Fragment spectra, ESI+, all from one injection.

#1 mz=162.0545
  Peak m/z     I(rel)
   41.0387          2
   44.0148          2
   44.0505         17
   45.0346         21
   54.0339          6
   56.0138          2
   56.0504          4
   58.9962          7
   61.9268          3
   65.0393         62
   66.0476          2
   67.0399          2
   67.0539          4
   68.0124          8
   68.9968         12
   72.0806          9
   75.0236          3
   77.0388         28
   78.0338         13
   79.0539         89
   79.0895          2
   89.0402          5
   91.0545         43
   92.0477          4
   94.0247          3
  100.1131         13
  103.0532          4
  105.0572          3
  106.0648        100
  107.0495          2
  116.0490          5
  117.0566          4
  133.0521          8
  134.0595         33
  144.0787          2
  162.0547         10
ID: Ion C9H8NO2+, likely [M+H]+ of C9H7NO2; structure open. (p = 0.82).
Peak assignments: 162.0547 = C9H8NO2+ (precursor) | 134.0595 = C8H8NO+ loss of CO | 116.0490 = C8H6N+ loss of CH2O2 | 106.0648 = C7H8N+ loss of C2O2 | 91.0545 = C7H7+ loss of C2HNO2 | 79.0539 = C6H7+ loss of C3HNO2 | 78.0338 = C5H4N+ loss of C4H4O2 | 77.0388 = C6H5+ loss of C3H3NO2 | 68.9968 = C3HO2+ loss of C6H7N | 68.0124 = C3H2NO+ loss of C6H6O | 65.0393 = C5H5+ loss of C4H3NO2 | 54.0339 = C3H4N+ loss of C6H4O2

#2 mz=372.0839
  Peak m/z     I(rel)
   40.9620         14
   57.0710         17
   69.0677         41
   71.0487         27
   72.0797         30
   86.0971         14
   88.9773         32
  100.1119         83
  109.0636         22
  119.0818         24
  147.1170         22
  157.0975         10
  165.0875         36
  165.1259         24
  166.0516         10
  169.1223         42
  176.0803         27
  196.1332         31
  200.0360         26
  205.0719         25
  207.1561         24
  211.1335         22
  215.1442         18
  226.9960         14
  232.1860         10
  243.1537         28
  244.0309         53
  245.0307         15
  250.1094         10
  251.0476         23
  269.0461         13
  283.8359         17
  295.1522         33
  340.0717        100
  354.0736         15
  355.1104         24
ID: Precursor loses H2O to 354.0736. Low-mass fragments fit 169.1223 C10H17O2+, 147.1170 C11H15+, 119.0818 C4H11N2O2+, 100.1119 C6H14N+, 71.0487 C4H7O+.

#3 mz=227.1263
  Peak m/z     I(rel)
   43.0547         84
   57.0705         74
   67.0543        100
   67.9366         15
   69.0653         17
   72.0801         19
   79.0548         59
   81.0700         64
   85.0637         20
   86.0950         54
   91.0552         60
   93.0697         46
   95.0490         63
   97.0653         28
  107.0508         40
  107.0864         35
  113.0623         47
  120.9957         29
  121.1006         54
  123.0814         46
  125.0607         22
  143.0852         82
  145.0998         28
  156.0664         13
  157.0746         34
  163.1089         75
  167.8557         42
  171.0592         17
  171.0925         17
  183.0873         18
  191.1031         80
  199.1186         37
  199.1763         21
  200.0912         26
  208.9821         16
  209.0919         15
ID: Low-mass fragments fit 121.1006 C9H13+, 95.0490 C6H7O+, 93.0697 C7H9+, 81.0700 C6H9+, 72.0801 C4H10N+, 67.0543 C5H7+, 43.0547 C3H7+.

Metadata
Source: Homo sapiens
MS platform: 6545 Q-TOF LC/MS
Title: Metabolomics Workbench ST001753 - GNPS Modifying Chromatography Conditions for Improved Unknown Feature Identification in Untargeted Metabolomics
Keywords: GNPS
Repository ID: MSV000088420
